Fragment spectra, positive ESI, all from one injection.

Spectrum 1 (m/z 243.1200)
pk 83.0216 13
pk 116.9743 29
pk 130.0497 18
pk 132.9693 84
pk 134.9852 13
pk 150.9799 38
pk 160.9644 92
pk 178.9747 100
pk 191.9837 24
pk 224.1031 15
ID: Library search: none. No confident formula. RT 2.0 min.

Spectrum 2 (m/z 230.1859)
pk 81.0335 8 <C5H5O+ loss of C6H19N3O>
pk 118.0864 10 <C5H12NO2+ loss of C6H12N2>
pk 125.1070 33 <C7H13N2+ loss of C4H11NO2>
pk 126.0912 100 <C7H12NO+ loss of C4H12N2O>
pk 143.1180 20 <C7H15N2O+ loss of C4H9NO>
pk 147.0246 27
pk 147.1165 21
pk 156.0653 9
pk 159.9892 7
pk 185.1285 98 <C9H17N2O2+ loss of C2H7N>
ID: Ion formula probably C11H24N3O2+. RT 2.0 min.

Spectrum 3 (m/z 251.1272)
pk 59.0496 100 <C3H7O+ loss of C11H12O3>
pk 70.0655 7
pk 80.9480 19
pk 117.0910 15 <C6H13O2+ loss of C8H6O2>
pk 150.9358 9
pk 168.9460 36
pk 209.1171 37 <C12H17O3+ loss of C2H2O>
pk 210.9682 6
pk 211.1076 53
pk 219.8770 6
ID: Ion formula probably C14H19O4+. This spectrum alone may not be enough to confirm it. RT 2.0 min.

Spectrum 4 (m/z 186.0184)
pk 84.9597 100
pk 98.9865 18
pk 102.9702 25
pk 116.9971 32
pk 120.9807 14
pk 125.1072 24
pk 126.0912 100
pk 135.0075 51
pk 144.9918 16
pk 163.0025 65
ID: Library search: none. No confident formula. RT 2.1 min.

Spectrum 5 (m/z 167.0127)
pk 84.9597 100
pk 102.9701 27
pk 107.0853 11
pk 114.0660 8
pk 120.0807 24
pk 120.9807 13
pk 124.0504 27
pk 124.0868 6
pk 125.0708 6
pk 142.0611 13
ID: Reads as inorganic or metal-containing ion. A better scan would help confirm this. RT 2.1 min.

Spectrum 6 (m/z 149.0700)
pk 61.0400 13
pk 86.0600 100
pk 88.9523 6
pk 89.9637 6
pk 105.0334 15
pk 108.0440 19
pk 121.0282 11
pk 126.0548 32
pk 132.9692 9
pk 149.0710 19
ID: Ion formula probably C8H9N2O+. RT 2.1 min.

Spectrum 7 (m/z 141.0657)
pk 61.0400 18
pk 77.0129 14 <C4HN2+ loss of C2H8O2>
pk 89.0183 30
pk 95.0603 16 <C5H7N2+ loss of CH2O2>
pk 98.0236 100 <C4H4NO2+ loss of C2H5N>
pk 107.0288 12
pk 116.9970 9
pk 124.0756 8
pk 135.0075 12
pk 141.0656 21 <C6H9N2O2+ (precursor)>
ID: Likely formula C6H8N2O2 ([M+H]+, ion C6H9N2O2+). RT 2.1 min.

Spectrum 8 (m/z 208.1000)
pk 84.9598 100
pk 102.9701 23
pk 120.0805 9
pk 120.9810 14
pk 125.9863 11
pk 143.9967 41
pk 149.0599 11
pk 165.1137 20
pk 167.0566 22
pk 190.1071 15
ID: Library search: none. No confident formula. RT 2.1 min.

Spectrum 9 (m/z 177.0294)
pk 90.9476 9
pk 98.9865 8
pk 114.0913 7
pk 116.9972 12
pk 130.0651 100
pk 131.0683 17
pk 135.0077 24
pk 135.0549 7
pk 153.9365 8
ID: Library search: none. No confident formula. RT 2.1 min.

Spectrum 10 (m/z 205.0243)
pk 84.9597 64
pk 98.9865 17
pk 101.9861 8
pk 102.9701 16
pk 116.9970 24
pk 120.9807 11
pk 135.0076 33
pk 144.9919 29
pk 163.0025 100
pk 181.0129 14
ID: Reads as calcium adduct ion (CaC3H9N4O4+). RT 2.1 min.

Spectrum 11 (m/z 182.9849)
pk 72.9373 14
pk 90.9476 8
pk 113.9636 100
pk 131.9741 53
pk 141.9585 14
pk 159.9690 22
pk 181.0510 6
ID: Reads as inorganic or metal-containing ion. RT 2.2 min.

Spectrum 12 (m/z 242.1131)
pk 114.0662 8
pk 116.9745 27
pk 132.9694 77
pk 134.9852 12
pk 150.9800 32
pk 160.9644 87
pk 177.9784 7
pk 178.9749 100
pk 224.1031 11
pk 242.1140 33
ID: Reads as inorganic or metal-containing ion. RT 2.2 min.

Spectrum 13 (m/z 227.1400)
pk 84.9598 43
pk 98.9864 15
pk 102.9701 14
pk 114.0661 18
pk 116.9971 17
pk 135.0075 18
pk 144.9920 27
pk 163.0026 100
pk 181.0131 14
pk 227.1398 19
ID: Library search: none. No confident formula. RT 2.2 min.

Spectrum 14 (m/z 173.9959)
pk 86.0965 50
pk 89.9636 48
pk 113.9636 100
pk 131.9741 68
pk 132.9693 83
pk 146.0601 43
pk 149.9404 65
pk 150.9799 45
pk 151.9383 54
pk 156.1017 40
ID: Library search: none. No confident formula. RT 2.2 min.

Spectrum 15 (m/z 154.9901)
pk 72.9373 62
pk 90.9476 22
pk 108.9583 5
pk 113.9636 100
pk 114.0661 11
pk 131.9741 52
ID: Reads as inorganic or metal-containing ion. RT 2.2 min.

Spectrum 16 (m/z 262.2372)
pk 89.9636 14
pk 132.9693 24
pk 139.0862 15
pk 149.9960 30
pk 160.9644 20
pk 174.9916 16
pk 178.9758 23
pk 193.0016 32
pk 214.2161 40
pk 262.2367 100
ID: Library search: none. No confident formula. RT 2.2 min.

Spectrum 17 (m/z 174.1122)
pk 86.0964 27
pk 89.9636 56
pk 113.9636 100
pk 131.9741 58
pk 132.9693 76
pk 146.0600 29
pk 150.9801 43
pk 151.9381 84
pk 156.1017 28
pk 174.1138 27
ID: Likely formula C8H15NO3 ([M+H]+, ion C8H16NO3+). Much of the strong signal is not assigned to this ion. RT 2.2 min.

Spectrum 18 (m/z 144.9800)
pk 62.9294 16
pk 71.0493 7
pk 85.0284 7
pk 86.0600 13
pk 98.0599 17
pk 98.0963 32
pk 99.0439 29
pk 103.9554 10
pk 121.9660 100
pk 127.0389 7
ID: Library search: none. No confident formula. RT 2.2 min.

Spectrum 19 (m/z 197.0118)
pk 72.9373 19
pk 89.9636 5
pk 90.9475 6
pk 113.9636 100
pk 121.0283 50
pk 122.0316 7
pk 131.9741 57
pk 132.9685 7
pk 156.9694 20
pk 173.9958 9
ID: Reads as inorganic or metal-containing ion. RT 2.2 min.

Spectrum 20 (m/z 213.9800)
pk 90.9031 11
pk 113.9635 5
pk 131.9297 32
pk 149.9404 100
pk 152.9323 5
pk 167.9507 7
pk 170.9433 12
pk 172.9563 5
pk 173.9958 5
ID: Reads as inorganic or metal-containing ion. RT 2.2 min.

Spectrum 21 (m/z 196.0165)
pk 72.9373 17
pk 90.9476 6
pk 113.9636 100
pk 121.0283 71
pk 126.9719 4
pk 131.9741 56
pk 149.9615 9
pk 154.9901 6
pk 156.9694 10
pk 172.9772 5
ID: Reads as inorganic or metal-containing ion. RT 2.2 min.

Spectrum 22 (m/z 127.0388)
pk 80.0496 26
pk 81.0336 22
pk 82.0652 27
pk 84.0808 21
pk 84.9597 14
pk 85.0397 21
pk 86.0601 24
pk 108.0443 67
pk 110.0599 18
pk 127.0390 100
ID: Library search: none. No confident formula. Losses from the precursor: CH2O2 to 81.0336. Low-mass fragments fit 85.0397 C3H5N2O+, 81.0336 C5H5O+. RT 2.2 min.

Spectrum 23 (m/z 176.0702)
pk 89.9637 13
pk 92.9003 5
pk 130.0651 100 <C9H8N+ loss of CH2O2>
pk 130.1225 6
pk 135.0072 7
pk 135.0546 8
pk 135.9261 6
pk 151.9380 24
pk 153.9366 21
pk 176.0696 14 <C10H10NO2+ (precursor)>
ID: Tentatively Indole-3-acetic acid, O=C(O)Cc1c[nH]c2ccccc12 or a related isomer (C10H9NO2, [M+H]+). Class: Indoles and derivatives. RT 2.3 min.
Ranked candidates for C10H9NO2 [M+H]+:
  0.37 Indole-3-acetic acid, O=C(O)Cc1c[nH]c2ccccc12
  0.63 other

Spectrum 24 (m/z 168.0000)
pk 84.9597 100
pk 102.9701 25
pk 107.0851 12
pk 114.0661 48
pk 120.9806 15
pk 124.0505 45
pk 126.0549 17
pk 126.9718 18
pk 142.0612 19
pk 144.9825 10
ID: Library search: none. No confident formula. RT 2.3 min.

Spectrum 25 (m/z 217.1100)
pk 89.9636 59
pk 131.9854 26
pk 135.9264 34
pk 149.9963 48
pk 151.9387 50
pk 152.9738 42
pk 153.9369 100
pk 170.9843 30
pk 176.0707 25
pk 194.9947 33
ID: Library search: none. No confident formula. RT 2.3 min.

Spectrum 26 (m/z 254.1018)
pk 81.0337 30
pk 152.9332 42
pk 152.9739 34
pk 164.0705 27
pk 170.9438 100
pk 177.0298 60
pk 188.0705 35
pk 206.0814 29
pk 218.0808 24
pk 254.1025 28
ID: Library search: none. No confident formula. Losses from the precursor: 2 H2O to 218.0808. Low-mass fragments fit 81.0337 C5H5O+. RT 2.3 min.

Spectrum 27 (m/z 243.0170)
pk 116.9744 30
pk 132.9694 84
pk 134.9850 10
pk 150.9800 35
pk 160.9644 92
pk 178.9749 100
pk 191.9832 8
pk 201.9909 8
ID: Reads as inorganic or metal-containing ion. RT 2.3 min.

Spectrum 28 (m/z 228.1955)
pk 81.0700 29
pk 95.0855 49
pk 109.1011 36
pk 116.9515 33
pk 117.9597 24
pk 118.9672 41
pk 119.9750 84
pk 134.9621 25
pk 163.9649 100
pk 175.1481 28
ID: Ion formula probably C13H26NO2+. This spectrum alone may not be enough to confirm it. RT 2.3 min.

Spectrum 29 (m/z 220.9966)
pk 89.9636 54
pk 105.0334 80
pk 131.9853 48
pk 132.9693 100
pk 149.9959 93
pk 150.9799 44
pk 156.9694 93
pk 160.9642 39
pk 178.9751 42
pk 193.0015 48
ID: Reads as inorganic or metal-containing ion. A better scan would help confirm this. RT 2.3 min.

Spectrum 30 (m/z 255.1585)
pk 57.0704 12 <C4H9+ loss of C10H14O4>
pk 81.0336 12 <C5H5O+ loss of C9H18O3>
pk 109.1012 20 <C8H13+ loss of C6H10O4>
pk 127.0389 18 <C6H7O3+ loss of C8H16O>
pk 139.0754 17 <C8H11O2+ loss of C6H12O2>
pk 149.1323 8 <C11H17+ loss of C3H6O4>
pk 152.9738 17
pk 170.0010 19
pk 177.0292 19
pk 195.1377 100 <C12H19O2+ loss of C2H4O2>
ID: Likely formula C14H22O4 ([M+H]+, ion C14H23O4+). RT 2.3 min.

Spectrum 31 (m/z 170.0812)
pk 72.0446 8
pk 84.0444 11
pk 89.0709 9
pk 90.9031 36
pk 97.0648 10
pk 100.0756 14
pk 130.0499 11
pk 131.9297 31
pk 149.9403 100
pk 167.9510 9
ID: The ion is C8H12NO3+. A better scan would help confirm this. Much of the strong signal is not assigned to this ion. RT 2.3 min.

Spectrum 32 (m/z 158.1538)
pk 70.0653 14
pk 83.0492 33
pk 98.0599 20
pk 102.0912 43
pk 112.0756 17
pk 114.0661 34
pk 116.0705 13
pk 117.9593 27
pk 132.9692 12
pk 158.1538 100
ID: Likely formula C9H19NO ([M+H]+, ion C9H20NO+). RT 2.3 min.

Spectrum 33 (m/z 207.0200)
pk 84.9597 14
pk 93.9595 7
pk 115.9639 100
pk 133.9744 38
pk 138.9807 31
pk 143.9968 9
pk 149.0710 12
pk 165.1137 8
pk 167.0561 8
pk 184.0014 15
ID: Reads as inorganic or metal-containing ion. RT 2.3 min.

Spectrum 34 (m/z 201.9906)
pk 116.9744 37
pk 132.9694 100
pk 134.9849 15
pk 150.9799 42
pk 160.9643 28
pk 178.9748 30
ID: Reads as inorganic or metal-containing ion. RT 2.3 min.

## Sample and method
Instrument: Q Exactive
Run details: run type: blank; method: C18 RP-UHPLC positive mode, Q Exactive
Study: SEED Grants - - Urine
Tags: GNPS, Urine, SEED Grants, Metabolomics
